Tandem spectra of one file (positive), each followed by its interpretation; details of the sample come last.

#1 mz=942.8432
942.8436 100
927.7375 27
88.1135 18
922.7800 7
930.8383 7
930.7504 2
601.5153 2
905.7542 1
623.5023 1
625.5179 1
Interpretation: Tentative composition C60H112NO6+. This scan alone may not settle the call. Elutes at 614 s.

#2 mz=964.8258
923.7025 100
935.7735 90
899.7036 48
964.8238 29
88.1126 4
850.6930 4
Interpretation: Tentative composition C62H110NO6+. This scan alone may not settle the call. Much of the strong signal is not assigned to this ion. Elutes at 597 s.

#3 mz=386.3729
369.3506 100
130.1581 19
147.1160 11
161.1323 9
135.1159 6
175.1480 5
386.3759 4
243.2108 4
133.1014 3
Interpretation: Low-mass fragments fit 161.1323 C12H17+, 147.1160 C11H15+, 135.1159 C10H15+, 130.1581 C8H20N+. No confident formula. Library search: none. Elutes at 666 s.

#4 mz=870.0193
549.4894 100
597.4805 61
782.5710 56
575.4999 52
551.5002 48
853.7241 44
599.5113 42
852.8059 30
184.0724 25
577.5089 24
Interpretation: No confident formula. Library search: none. Elutes at 616 s.

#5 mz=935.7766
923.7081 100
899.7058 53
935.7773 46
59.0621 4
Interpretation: Tentative composition C59H103N2O6+. This ion alone may not settle the call. Much of the strong signal is not assigned to this ion. Elutes at 597 s.

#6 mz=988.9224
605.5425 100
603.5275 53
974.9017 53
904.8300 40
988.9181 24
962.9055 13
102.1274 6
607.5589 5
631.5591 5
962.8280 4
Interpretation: Ion formula C63H122NO6+; adduct and structure open. This scan alone may not settle the call. Elutes at 654 s.

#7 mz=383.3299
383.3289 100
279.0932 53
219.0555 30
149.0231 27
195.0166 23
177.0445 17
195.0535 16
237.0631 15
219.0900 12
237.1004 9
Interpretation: Tentative composition C27H43O+. This scan alone may not settle the call. Much of the strong signal is not assigned to this ion. Elutes at 680 s.

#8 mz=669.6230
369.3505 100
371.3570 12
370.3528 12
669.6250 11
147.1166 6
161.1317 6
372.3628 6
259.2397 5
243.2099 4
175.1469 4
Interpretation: Low-mass fragments fit 161.1317 C12H17+, 147.1166 C11H15+. No confident formula. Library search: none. Elutes at 652 s.

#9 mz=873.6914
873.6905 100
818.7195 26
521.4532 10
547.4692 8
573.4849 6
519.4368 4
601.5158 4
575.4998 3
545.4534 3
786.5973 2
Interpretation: Ion formula C55H94NaO6+; adduct and structure open. Class: Glycerolipids. This ion alone may not settle the call. (p = 0.97). Elutes at 594 s.
Peak formulas, by exact mass: 873.6905: C55H94NaO6+ precursor; 519.4368: C31H60NaO4+

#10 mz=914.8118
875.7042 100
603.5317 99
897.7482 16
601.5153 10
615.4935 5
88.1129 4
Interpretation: Tentative composition C58H108NO6+. Elutes at 601 s.

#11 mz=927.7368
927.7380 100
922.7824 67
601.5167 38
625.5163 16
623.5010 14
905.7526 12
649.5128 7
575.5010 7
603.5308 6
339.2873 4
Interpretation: Ion formula C59H100NaO6+; adduct and structure open. Class: Glycerolipids. This ion alone may not settle the call. (p = 0.98). Elutes at 614 s.
Peak formulas, by exact mass: 927.7380: C59H100NaO6+ precursor; 649.5128: C41H70NaO4+

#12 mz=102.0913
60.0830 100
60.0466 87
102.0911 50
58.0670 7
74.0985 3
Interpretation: Tentative composition C5H12NO+. Elutes at 677 s.

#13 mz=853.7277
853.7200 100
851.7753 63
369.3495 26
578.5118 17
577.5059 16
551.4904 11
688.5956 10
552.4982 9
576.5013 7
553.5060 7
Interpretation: Ion formula C53H98NaO6+; adduct and structure open. This ion alone may not settle the call. Elutes at 626 s.

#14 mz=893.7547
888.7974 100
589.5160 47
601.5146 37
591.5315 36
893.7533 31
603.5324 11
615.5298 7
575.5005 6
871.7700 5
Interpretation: Ion formula C56H102NaO6+; adduct and structure open. Class: Glycerolipids. This ion alone may not settle the call. (p = 0.98). Elutes at 635 s.
Peak formulas, by exact mass: 893.7533: C56H102NaO6+ precursor; 615.5298: C38H72NaO4+

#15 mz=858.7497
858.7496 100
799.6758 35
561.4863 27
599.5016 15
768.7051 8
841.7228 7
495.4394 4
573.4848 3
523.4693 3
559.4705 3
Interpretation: Tentative composition C54H100NO6+. Class: Glycerolipids. This scan alone may not settle the call. (p = 0.85). Elutes at 606 s.
Peak formulas, by exact mass: 858.7496: C54H100NO6+ precursor; 841.7228: C54H97O6+ (NH3 lost); 799.6758: C51H91O6+ (C3H9N lost); 768.7051: C47H94NO6+ (C7H6 lost); 599.5016: C39H67O4+; 573.4848: C37H65O4+; 561.4863: C36H65O4+; 559.4705: C36H63O4+; 523.4693: C33H63O4+; 495.4394: C31H59O4+

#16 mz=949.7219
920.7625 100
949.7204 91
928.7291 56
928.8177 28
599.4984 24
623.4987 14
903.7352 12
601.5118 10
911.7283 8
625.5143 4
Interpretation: Ion formula C61H98NaO6+; adduct and structure open. This ion alone may not settle the call. Elutes at 602 s.

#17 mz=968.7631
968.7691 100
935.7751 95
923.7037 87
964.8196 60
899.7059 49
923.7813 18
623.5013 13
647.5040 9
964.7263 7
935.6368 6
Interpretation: Ion formula C63H102NO6+; adduct and structure open. This scan alone may not settle the call. Elutes at 597 s.

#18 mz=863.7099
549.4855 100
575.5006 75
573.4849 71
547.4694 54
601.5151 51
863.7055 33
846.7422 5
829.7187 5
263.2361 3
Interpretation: Tentative composition C54H96NaO6+. Elutes at 611 s.

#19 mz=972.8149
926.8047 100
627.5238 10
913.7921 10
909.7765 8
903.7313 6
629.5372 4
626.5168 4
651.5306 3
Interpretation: Tentative composition C58H111NNaO8+. This ion alone may not settle the call. Elutes at 620 s.

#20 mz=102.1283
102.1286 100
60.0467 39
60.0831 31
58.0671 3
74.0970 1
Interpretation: Tentative composition C6H16N+. Elutes at 665 s.

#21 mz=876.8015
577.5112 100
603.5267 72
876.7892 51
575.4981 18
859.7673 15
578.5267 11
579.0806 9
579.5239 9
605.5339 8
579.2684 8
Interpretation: Tentative composition C55H106NO6+. This ion alone may not settle the call. Elutes at 638 s.

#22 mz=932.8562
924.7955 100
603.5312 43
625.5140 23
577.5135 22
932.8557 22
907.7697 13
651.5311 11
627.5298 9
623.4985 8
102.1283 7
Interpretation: Ion formula C59H114NO6+; adduct and structure open. Much of the strong signal is not assigned to this ion. Elutes at 628 s.

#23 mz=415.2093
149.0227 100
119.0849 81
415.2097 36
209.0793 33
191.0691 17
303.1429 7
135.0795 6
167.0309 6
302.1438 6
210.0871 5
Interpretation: Tentative composition C22H32NaO6+. (p = 0.66). Elutes at 705 s.
Peak formulas, by exact mass: 415.2097: C22H32NaO6+ precursor; 209.0793: C11H13O4+; 191.0691: C11H11O3+; 167.0309: C6H8NaO4+; 149.0227: C8H5O3+; 135.0795: C9H11O+; 119.0849: C9H11+

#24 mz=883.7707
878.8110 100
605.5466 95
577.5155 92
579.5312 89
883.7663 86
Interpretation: Tentative composition C55H104NaO6+. Class: Glycerolipids. This ion alone may not settle the call. (p = 0.88). Elutes at 653 s.

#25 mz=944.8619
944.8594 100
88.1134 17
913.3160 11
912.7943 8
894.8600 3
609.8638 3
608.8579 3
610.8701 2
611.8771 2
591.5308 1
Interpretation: Tentative composition C60H114NO6+. Elutes at 629 s.

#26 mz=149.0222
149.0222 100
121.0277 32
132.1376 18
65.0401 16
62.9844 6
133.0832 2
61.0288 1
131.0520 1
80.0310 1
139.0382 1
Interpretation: Tentative composition C8H5O3+. Possibly formed in the source. Elutes at 694 s.

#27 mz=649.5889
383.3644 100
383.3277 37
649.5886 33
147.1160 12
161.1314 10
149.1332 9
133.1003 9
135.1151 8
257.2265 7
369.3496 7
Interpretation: C45H77O2+; most likely C45H76O2 as [M+H]+. No structure assigned. Class: Steroids and steroid derivatives. (p = 0.87). Elutes at 652 s.
Peak formulas, by exact mass: 649.5886: C45H77O2+ precursor; 383.3644: C28H47+; 369.3496: C27H45+; 257.2265: C19H29+; 161.1314: C12H17+; 149.1332: C11H17+; 147.1160: C11H15+; 133.1003: C10H13+
Chance of each structure for C45H76O2 [M+H]+: CCCCC=CCC=CCCCCCCCC(=O)OC1CCC2(C)C(=CCC3C2CCC2(C)C(C(C)CCC(C)C(C)C)CCC32)C1 (in silico) 0.12; none of these 0.88

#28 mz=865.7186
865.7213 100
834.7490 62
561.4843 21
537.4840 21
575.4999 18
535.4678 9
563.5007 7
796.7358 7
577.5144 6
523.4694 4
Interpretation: Tentative composition C54H98NaO6+. This ion alone may not settle the call. (p = 0.83). Elutes at 619 s.
Peak formulas, by exact mass: 865.7213: C54H98NaO6+ precursor; 577.5144: C35H70NaO4+; 535.4678: C32H64NaO4+

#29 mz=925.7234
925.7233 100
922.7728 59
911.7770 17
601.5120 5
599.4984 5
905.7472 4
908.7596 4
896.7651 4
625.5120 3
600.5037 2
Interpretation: Tentative composition C59H98NaO6+. Elutes at 605 s.

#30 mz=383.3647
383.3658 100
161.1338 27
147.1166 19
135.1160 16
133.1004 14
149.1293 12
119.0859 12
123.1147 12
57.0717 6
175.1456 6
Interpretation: Tentative composition C28H47+. This scan alone may not settle the call. Elutes at 651 s.

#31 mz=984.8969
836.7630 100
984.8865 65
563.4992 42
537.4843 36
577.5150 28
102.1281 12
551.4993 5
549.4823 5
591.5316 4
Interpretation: Tentative composition C63H118NO6+. Elutes at 633 s.
Peak formulas, by exact mass: 984.8865: C63H118NO6+ precursor; 836.7630: C56H100O4+•; 591.5316: C38H71O4+; 577.5150: C37H69O4+; 563.4992: C36H67O4+; 551.4993: C35H67O4+

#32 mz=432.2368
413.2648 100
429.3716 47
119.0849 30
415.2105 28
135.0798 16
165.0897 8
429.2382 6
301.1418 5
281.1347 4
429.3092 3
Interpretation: Losses from the precursor: NH3 to 415.2105. Low-mass fragments fit 119.0849 C9H11+. No confident formula. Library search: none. Elutes at 697 s.

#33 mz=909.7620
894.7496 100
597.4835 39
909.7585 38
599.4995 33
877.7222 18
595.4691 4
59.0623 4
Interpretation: Tentative composition C57H101N2O6+. This ion alone may not settle the call. Elutes at 594 s.

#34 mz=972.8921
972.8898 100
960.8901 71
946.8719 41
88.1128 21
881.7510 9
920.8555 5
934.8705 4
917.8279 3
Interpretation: Tentative composition C62H118NO6+. Class: Glycerolipids. (p = 0.79). Elutes at 641 s.

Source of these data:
Organism or sample type: Homo sapiens
Sample metadata: material: plasma
Data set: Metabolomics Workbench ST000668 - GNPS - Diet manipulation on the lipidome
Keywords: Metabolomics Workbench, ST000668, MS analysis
